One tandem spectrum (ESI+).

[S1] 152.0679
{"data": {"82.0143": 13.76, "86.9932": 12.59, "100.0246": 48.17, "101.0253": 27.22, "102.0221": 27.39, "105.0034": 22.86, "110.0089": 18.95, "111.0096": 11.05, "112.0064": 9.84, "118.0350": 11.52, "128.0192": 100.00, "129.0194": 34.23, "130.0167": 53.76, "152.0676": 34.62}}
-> Composition C6H11NNaO2+; not identified further. This ion alone may not settle the call. Some main peaks are unassigned, so the spectrum may be mixed. RT 0.4 min.

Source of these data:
Acquired on: Q Exactive
Sample metadata: run type: blank
Project: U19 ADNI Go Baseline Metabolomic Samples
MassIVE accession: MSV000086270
